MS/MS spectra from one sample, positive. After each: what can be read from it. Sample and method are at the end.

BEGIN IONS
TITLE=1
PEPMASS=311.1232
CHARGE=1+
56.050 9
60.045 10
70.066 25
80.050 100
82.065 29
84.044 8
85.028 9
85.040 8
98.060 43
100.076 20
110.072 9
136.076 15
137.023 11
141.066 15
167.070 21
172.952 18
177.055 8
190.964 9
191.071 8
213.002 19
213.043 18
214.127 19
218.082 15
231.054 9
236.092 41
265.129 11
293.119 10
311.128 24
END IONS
Best ion formula, uncertain: C14H19N2O6+. Estimated probability 0.69. Retention time: 27 s.

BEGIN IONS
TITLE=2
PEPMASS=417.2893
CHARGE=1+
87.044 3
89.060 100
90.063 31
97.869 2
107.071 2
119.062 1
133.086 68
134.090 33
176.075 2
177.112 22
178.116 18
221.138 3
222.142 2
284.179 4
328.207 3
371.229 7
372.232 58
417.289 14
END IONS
Likely formula C18H38O9 ([M+NH4]+, ion C18H42NO9+). Class: Organooxygen compounds. What was isolated is the M+1 isotope of that ion. Estimated probability 0.71. Retention time: 139 s.

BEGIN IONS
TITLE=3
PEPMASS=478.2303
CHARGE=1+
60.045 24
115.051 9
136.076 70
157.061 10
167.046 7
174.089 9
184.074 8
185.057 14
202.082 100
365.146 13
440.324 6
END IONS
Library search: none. Formula: undetermined. Small ions: 157.061 C6H9N2O3+, 136.076 C8H10NO+, 60.045 C2H6NO+. Retention time: 145 s.

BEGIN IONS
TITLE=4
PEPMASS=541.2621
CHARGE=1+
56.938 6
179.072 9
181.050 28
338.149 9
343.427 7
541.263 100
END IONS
Ion formula C22H46KO12+; adduct and structure open. This ion alone may not settle the call. Retention time: 160 s.

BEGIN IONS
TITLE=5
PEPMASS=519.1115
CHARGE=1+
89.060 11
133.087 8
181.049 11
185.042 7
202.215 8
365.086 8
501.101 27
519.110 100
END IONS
Assigned ions: 501.101 C22H22NaO12+, 181.049 C9H9O4+, 89.060 C4H9O2+. Best ion formula, uncertain: C22H24NaO13+. Estimated probability 0.79. Retention time: 168 s.
Structure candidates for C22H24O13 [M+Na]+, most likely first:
COc1cc(C(=O)OCC2OC(Oc3ccc(O)c(C(=O)O)c3)C(O)C(O)C2O)cc(OC)c1O, p=17%
other, p=83%

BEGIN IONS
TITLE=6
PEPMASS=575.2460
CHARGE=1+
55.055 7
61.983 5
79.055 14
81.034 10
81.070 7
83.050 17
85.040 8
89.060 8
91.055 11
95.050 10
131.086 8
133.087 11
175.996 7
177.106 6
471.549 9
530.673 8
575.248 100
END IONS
Likely formula C28H40O11 ([M+Na]+, ion C28H40NaO11+). This ion alone may not settle the call. Estimated probability 0.82. Retention time: 217 s.

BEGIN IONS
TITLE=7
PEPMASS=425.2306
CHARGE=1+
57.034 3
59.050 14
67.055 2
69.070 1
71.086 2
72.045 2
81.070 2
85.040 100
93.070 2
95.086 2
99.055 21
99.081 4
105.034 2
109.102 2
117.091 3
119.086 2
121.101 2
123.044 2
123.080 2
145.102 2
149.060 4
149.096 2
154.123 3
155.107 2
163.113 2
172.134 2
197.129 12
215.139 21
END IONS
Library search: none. Formula: undetermined. Small ions: 99.055 C4H7N2O+, 85.040 C3H5N2O+, 59.050 C3H7O+. Retention time: 226 s.

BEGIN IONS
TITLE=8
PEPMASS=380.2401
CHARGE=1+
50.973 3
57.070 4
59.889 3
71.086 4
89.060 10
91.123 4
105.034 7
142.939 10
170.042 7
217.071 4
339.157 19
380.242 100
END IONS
Ion formula C19H35NNaO5+; adduct and structure open. This ion alone may not settle the call. Retention time: 317 s.

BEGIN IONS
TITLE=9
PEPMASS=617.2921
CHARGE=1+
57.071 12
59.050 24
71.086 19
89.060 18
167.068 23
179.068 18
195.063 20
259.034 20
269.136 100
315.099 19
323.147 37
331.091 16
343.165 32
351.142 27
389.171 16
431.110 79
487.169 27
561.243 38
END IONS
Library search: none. Formula: undetermined. Small ions: 89.060 C4H9O2+, 71.086 C5H11+, 59.050 C3H7O+. Retention time: 391 s.

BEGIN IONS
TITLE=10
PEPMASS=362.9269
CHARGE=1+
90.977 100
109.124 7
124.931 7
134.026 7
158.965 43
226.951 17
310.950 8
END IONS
Reads as inorganic or metal-containing ion. Estimated probability 0.80. Retention time: 578 s.

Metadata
Organism or sample type: Homo sapiens
MS platform: Q Exactive
Material: saliva swab
Method: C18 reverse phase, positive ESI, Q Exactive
Extract: methanol-water (4:1)
Treatment: bacteriophage therapy with antibiotics
Clinical group: Staphylococcus aureus device infection
Time: day 10
Data set: Bacteriophage
